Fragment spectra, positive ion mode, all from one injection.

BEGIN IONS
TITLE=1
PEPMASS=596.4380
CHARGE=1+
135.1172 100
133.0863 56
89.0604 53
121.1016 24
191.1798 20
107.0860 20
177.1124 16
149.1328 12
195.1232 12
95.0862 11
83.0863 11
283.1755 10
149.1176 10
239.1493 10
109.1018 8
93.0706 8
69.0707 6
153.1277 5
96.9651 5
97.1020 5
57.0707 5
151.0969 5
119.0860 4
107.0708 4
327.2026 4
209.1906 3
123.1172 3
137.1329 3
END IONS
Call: Best ion formula, uncertain: C30H62NO10+. Retention time: 59 s. Collision energy 27.5.
Peak assignments: 57.0707 = C4H9+; 69.0707 = C5H9+; 83.0863 = C6H11+; 89.0604 = C4H9O2+; 93.0706 = C7H9+; 95.0862 = C7H11+; 97.1020 = C7H13+; 107.0860 = C8H11+; 109.1018 = C8H13+; 121.1016 = C9H13+; 133.0863 = C6H13O3+; 135.1172 = C10H15+; 149.1176 = C7H17O3+; 149.1328 = C11H17+; 151.0969 = C6H15O4+; 153.1277 = C10H17O+; 177.1124 = C8H17O4+; 191.1798 = C14H23+; 195.1232 = C8H19O5+; 239.1493 = C10H23O6+; 283.1755 = C12H27O7+

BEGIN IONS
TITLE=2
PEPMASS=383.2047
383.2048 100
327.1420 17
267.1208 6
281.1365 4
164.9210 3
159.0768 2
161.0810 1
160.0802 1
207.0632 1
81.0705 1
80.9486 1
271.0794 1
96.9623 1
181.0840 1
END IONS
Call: [M+Na]+ of C18H32O7, probably Tributyl citrate, CCCCOC(=O)CC(O)(CC(=O)OCCCC)C(=O)OCCCC. Retention time: 73 s. Collision energy 27.5.
Ranked candidates for C18H32O7 [M+Na]+: Tributyl citrate, CCCCOC(=O)CC(O)(CC(=O)OCCCC)C(=O)OCCCC (86%); tris(2-methylpropyl) 2-hydroxypropane-1,2,3-tricarboxylate, CC(C)COC(=O)CC(O)(CC(=O)OCC(C)C)C(=O)OCC(C)C (6%); other (8%)
Peak assignments: 161.0810 = C7H13O4+; 207.0632 = C9H12NaO4+; 267.1208 = C12H20NaO5+; 281.1365 = C13H22NaO5+; 327.1420 = C14H24NaO7+ (C4H8 lost); 383.2048 = C18H32NaO7+ (precursor)

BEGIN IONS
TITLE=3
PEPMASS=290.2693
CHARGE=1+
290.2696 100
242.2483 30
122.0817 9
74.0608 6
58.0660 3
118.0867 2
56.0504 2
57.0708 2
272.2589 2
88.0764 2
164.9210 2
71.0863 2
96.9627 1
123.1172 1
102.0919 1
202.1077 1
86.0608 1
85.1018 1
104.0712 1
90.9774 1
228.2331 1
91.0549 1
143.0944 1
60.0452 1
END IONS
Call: Ion C16H36NO3+, likely [M+H]+ of C16H35NO3; structure open. Retention time: 70 s. Collision energy 27.5.
Ranked candidates for C16H35NO3 [M+H]+: N,N-bis(2-hydroxyethyl)dodecan-1-amine oxide, CCCCCCCCCCCC[N+]([O-])(CCO)CCO (49%); other (51%)
Peak assignments: 56.0504 = C3H6N+; 57.0708 = C4H9+; 58.0660 = C3H8N+; 71.0863 = C5H11+; 74.0608 = C3H8NO+; 88.0764 = C4H10NO+; 118.0867 = C5H12NO2+; 122.0817 = C4H12NO3+; 242.2483 = C15H32NO+ (CH4O2 lost); 272.2589 = C16H34NO2+ (H2O lost); 290.2696 = C16H36NO3+ (precursor)

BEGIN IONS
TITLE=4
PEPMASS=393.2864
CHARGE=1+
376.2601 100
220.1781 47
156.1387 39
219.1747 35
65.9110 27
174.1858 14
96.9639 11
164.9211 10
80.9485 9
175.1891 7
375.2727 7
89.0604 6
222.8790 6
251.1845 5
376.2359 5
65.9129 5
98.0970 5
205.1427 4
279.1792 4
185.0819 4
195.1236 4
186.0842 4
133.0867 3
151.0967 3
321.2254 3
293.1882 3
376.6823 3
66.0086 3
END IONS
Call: Ion C21H37N4O3+, likely [M+NH4]+ of C21H33N3O3; structure open. Retention time: 73 s. Collision energy 27.5.
Peak assignments: 98.0970 = C6H12N+; 156.1387 = C9H18NO+; 174.1858 = C10H24NO+; 185.0819 = C10H9N4+; 219.1747 = C15H23O+; 376.2601 = C21H34N3O3+ (NH3 lost)

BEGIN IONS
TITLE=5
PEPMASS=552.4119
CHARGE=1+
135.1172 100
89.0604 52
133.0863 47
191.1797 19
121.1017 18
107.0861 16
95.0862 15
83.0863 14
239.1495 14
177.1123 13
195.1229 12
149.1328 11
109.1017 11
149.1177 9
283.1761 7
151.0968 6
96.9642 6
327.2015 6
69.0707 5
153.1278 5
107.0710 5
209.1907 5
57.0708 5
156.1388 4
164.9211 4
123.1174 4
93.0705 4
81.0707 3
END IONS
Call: Best ion formula, uncertain: C28H58NO9+. Retention time: 61 s. Collision energy 27.5.
Peak assignments: 57.0708 = C4H9+; 69.0707 = C5H9+; 83.0863 = C6H11+; 89.0604 = C4H9O2+; 93.0705 = C7H9+; 95.0862 = C7H11+; 107.0710 = C4H11O3+; 107.0861 = C8H11+; 109.1017 = C8H13+; 121.1017 = C9H13+; 123.1174 = C9H15+; 133.0863 = C6H13O3+; 135.1172 = C10H15+; 149.1177 = C7H17O3+; 149.1328 = C11H17+; 151.0968 = C6H15O4+; 153.1278 = C10H17O+; 156.1388 = C9H18NO+; 177.1123 = C8H17O4+; 191.1797 = C14H23+; 195.1229 = C8H19O5+; 209.1907 = C14H25O+; 239.1495 = C10H23O6+; 283.1761 = C12H27O7+; 327.2015 = C14H31O8+

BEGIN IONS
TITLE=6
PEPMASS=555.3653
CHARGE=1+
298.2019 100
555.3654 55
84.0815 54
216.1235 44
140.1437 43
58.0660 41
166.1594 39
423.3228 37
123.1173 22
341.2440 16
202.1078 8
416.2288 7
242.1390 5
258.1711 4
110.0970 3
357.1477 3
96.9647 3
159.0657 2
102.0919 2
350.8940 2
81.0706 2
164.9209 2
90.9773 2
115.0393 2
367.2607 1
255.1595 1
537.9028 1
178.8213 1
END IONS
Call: Ion C29H51N2O8+, likely [M+H]+ of C29H50N2O8; structure open. Retention time: 57 s. Collision energy 27.5.
Peak assignments: 58.0660 = C3H8N+; 84.0815 = C5H10N+; 123.1173 = C9H15+; 140.1437 = C9H18N+; 166.1594 = C11H20N+; 202.1078 = C9H16NO4+; 216.1235 = C10H18NO4+; 242.1390 = C12H20NO4+; 298.2019 = C16H28NO4+; 341.2440 = C18H33N2O4+; 416.2288 = C20H34NO8+; 423.3228 = C24H43N2O4+; 555.3654 = C29H51N2O8+ (precursor)

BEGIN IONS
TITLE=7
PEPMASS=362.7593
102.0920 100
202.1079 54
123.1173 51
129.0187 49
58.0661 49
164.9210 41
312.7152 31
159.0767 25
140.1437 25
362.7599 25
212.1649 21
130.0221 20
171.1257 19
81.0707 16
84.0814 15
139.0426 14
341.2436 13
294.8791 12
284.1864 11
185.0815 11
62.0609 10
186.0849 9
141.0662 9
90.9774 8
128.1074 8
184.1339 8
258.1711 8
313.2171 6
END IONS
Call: Reads as multiply charged ion. This ion alone may not settle the call. Retention time: 72 s. Collision energy 27.5.

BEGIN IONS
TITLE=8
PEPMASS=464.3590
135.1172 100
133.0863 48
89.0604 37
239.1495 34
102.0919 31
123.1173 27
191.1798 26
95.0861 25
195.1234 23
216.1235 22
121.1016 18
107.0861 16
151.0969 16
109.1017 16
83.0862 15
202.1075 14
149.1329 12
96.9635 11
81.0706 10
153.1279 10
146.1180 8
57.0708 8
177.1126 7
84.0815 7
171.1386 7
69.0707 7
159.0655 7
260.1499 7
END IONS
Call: Best ion formula, uncertain: C24H50NO7+. The call may need more than this one scan. Retention time: 72 s. Collision energy 27.5.
Peak assignments: 57.0708 = C4H9+; 69.0707 = C5H9+; 81.0706 = C6H9+; 83.0862 = C6H11+; 95.0861 = C7H11+; 107.0861 = C8H11+; 109.1017 = C8H13+; 121.1016 = C9H13+; 123.1173 = C9H15+; 135.1172 = C10H15+; 149.1329 = C11H17+; 151.0969 = C6H15O4+; 153.1279 = C10H17O+; 159.0655 = C7H11O4+; 171.1386 = C10H19O2+; 191.1798 = C14H23+; 195.1234 = C8H19O5+; 202.1075 = C9H16NO4+; 216.1235 = C10H18NO4+; 239.1495 = C10H23O6+

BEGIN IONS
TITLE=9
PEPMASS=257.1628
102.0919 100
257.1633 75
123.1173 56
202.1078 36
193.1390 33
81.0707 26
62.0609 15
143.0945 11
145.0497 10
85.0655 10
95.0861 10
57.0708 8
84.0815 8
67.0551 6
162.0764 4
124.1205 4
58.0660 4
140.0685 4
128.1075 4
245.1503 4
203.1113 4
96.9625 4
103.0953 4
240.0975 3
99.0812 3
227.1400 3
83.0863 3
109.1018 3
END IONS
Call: By mass alone: 123.1173 C9H15+, 102.0919 C5H12NO+, 95.0861 C7H11+, 85.0655 C5H9O+, 84.0815 C5H10N+, 81.0707 C6H9+. The spectrum may be mixed. Retention time: 68 s. Collision energy 27.5.

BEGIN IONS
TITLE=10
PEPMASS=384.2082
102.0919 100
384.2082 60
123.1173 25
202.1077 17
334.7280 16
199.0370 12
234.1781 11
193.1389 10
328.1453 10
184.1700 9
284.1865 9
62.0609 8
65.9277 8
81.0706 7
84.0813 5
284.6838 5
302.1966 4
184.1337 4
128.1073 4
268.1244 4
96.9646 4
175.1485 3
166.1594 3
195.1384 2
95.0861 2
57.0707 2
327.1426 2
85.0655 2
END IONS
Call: Ion formula C18H32NaO7+; adduct and structure open. The selected precursor is its M+1 isotope peak. Retention time: 74 s. Collision energy 27.5.

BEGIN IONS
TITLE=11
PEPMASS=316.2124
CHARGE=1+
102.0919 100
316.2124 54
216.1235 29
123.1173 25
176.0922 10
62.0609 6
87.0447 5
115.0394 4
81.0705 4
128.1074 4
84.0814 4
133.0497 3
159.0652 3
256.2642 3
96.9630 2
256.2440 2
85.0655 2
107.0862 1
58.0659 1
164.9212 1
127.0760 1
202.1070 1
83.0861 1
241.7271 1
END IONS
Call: [M+H]+ of C16H29NO5; best candidate, uncertain: COC(=O)CCC(=O)OCCN1C(C)(C)CC(O)CC1(C)C. Likely class: Fatty Acyls. Retention time: 73 s. Collision energy 27.5.
Ranked candidates for C16H29NO5 [M+H]+: COC(=O)CCC(=O)OCCN1C(C)(C)CC(O)CC1(C)C (60%); C=C(CC(=O)OC)OOCCN1C(C)(C)CC(O)CC1(C)C (7%); COC(=O)CCC(=O)OCCN1C(C)(C)CCC(O)C1(C)C (5%); other (28%)
Peak assignments: 62.0609 = C2H8NO+; 81.0705 = C6H9+; 87.0447 = C4H7O2+; 102.0919 = C5H12NO+; 115.0394 = C5H7O3+; 123.1173 = C9H15+; 128.1074 = C7H14NO+; 176.0922 = C7H14NO4+; 216.1235 = C10H18NO4+; 316.2124 = C16H30NO5+ (precursor)

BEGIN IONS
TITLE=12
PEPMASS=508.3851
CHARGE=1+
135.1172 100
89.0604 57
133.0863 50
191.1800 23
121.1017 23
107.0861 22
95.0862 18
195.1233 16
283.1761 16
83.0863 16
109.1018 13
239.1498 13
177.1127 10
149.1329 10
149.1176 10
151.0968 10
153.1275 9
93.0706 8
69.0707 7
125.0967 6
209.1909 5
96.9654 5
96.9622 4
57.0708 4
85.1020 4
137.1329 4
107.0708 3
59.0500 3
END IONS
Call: Ion C26H54NO8+, likely [M+NH4]+ of C26H50O8; structure open. Retention time: 72 s. Collision energy 27.5.
Peak assignments: 69.0707 = C5H9+; 83.0863 = C6H11+; 89.0604 = C4H9O2+; 93.0706 = C7H9+; 95.0862 = C7H11+; 107.0861 = C8H11+; 109.1018 = C8H13+; 121.1017 = C9H13+; 125.0967 = C8H13O+; 133.0863 = C6H13O3+; 135.1172 = C10H15+; 149.1176 = C7H17O3+; 149.1329 = C11H17+; 151.0968 = C6H15O4+; 153.1275 = C10H17O+; 177.1127 = C8H17O4+; 191.1800 = C14H23+; 195.1233 = C8H19O5+; 209.1909 = C14H25O+; 239.1498 = C10H23O6+; 283.1761 = C12H27O7+

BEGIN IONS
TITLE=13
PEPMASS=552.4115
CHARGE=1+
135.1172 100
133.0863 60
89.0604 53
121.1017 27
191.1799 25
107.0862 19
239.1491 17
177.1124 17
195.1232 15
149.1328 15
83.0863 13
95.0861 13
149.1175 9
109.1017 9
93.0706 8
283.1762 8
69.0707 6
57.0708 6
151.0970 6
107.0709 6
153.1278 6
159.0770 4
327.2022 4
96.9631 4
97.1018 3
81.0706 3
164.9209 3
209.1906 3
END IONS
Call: Best ion formula, uncertain: C28H58NO9+. Retention time: 71 s. Collision energy 27.5.
Peak assignments: 57.0708 = C4H9+; 69.0707 = C5H9+; 83.0863 = C6H11+; 89.0604 = C4H9O2+; 93.0706 = C7H9+; 95.0861 = C7H11+; 107.0709 = C4H11O3+; 107.0862 = C8H11+; 109.1017 = C8H13+; 121.1017 = C9H13+; 133.0863 = C6H13O3+; 135.1172 = C10H15+; 149.1175 = C7H17O3+; 149.1328 = C11H17+; 151.0970 = C6H15O4+; 153.1278 = C10H17O+; 177.1124 = C8H17O4+; 191.1799 = C14H23+; 195.1232 = C8H19O5+; 239.1491 = C10H23O6+; 283.1762 = C12H27O7+

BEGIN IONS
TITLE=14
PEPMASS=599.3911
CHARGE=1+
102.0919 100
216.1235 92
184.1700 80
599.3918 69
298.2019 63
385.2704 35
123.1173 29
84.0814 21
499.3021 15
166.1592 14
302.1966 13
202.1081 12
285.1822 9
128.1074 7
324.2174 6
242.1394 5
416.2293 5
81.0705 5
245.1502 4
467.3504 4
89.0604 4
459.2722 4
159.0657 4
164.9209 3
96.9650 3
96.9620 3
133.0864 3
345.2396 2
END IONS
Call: Ranked ion formulas (unconfirmed): C31H55N2O9+ (score 0.64, explains 100%). If C31H55N2O9+: fragment formulas: 499.3021 C25H43N2O8+, 416.2293 C20H34NO8+, 385.2704 C20H37N2O5+, 324.2174 C18H30NO4+, 302.1966 C15H28NO5+, 298.2019 C16H28NO4+, 285.1822 C14H25N2O4+, 245.1502 C11H21N2O4+, 242.1394 C12H20NO4+, 216.1235 C10H18NO4+, 202.1081 C9H16NO4+, 184.1700 C11H22NO+, 166.1592 C11H20N+, 128.1074 C7H14NO+, 123.1173 C9H15+, 102.0919 C5H12NO+, 84.0814 C5H10N+, 81.0705 C6H9+. Retention time: 70 s. Collision energy 27.5.

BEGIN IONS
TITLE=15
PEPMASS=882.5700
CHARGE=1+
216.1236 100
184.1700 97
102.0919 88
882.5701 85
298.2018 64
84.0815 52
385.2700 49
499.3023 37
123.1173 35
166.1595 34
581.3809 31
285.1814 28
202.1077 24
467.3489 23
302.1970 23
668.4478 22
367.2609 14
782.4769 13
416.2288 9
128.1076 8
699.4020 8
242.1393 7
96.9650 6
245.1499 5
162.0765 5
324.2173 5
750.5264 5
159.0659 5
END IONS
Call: By mass alone: 166.1595 C11H20N+, 162.0765 C6H12NO4+, 128.1076 C7H14NO+, 123.1173 C9H15+, 102.0919 C5H12NO+, 84.0815 C5H10N+. Possible markers: 84.0815 (lysine or pipecolate immonium). Retention time: 75 s. Collision energy 27.5.

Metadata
Organism: Homo sapiens
Acquired on: Thermo Q Exactive Orbitrap
Material: adipose tissue
Extract: acetonitrile phase (polar lipids)
Clinical group: healthy
Run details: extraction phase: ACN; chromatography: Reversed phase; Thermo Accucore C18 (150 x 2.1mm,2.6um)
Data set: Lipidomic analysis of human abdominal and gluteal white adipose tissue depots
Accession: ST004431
